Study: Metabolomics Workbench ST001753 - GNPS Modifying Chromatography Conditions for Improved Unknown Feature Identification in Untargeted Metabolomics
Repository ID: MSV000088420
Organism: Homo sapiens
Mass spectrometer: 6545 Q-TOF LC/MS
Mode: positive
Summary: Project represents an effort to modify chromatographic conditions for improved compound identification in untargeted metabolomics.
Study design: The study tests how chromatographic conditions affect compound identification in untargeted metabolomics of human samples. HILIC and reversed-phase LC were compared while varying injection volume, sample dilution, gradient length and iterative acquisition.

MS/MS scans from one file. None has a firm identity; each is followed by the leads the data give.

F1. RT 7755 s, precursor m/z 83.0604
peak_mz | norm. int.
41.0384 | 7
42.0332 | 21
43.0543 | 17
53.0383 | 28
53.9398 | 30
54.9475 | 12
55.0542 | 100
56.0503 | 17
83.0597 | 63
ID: Ion C4H7N2+, likely [M+H]+ of C4H6N2; structure open.

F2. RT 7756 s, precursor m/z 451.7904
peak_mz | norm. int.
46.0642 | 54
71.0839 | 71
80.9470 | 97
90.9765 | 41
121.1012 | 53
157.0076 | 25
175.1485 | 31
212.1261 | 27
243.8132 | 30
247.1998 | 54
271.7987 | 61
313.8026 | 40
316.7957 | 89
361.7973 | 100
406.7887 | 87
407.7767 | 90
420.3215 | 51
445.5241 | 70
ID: Reads as inorganic or metal-containing ion. (p = 0.65)

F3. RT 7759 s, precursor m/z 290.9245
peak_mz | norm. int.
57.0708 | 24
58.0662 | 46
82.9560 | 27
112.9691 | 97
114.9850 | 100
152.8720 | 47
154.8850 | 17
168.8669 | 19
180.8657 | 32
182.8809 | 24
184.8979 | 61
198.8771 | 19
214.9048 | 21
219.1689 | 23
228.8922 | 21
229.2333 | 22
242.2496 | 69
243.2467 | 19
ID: Unassigned.

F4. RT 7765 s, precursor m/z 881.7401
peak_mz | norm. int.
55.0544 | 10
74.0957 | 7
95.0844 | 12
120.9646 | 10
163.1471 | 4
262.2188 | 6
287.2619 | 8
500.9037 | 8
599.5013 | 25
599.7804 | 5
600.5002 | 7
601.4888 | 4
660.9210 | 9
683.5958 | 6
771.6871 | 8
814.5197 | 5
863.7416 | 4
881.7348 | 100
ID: Fragments with one fitting formula: 55.0544 C4H7+.

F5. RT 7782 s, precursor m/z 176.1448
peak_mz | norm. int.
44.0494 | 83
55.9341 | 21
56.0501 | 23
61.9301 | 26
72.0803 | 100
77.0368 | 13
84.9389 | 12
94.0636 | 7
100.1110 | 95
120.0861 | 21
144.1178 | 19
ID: Neutral losses: CH4O to 144.1178. Fragments with one fitting formula: 72.0803 C4H10N+, 44.0494 C2H6N+.

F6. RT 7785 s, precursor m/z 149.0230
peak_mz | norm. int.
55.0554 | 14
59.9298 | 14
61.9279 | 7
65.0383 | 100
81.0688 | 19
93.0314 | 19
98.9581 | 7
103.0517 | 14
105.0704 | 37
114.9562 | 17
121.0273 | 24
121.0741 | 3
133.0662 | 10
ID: Ion formula probably C8H5O3+. Much of the strong signal is not assigned to this ion.

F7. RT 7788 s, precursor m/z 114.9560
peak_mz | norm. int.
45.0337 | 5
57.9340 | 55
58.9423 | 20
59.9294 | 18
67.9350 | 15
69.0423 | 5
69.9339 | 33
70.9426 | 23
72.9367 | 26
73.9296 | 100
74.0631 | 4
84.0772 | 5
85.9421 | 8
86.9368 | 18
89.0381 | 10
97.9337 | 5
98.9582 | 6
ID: Reads as inorganic or metal-containing ion. (p = 0.80)

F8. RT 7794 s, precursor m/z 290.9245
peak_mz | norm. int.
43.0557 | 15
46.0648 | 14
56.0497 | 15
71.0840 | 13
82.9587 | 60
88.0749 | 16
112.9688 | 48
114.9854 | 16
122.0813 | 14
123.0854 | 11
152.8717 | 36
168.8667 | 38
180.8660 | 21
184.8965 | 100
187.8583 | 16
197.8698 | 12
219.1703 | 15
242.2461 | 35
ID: Reads as inorganic or metal-containing ion. This scan alone may not settle the call. (p = 0.78)

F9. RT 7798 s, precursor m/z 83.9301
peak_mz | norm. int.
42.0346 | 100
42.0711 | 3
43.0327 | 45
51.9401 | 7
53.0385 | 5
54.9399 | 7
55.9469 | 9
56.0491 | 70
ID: No annotation.

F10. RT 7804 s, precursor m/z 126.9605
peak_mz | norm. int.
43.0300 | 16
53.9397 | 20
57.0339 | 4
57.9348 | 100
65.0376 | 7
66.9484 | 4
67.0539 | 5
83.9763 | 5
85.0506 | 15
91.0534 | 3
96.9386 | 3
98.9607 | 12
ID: Reads as inorganic or metal-containing ion. (p = 0.80)

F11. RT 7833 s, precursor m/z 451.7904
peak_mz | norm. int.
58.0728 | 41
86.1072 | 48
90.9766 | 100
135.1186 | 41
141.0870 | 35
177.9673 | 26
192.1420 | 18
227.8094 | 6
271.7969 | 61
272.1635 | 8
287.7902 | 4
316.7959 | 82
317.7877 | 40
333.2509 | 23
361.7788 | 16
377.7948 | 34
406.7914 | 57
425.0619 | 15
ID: Reads as inorganic or metal-containing ion. (p = 0.65)

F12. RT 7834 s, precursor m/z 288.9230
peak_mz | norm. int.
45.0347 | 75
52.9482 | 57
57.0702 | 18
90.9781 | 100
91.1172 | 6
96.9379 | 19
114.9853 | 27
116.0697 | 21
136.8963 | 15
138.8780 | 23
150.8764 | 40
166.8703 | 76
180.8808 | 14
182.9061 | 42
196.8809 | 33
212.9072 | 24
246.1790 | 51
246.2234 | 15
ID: Reads as inorganic or metal-containing ion. (p = 0.65)

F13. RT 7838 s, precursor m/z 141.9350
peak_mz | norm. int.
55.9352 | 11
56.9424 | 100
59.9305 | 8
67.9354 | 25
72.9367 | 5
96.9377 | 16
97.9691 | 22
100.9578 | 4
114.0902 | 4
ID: Reads as inorganic or metal-containing ion. (p = 0.80)

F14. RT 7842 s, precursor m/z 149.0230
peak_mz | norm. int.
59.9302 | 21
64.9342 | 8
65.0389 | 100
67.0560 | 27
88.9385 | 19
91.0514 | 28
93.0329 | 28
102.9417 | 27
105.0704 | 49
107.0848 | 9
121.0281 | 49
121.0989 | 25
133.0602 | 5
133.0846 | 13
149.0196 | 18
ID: Ion formula C8H5O3+; adduct and structure open.

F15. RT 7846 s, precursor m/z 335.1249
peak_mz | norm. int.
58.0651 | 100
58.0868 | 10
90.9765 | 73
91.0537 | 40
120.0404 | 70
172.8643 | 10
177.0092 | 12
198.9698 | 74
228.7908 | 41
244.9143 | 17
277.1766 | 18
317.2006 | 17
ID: Fragments with one fitting formula: 91.0537 C7H7+, 58.0651 C3H8N+. Commonly read as 91.0537 (benzyl or tropylium), though other structures fit.
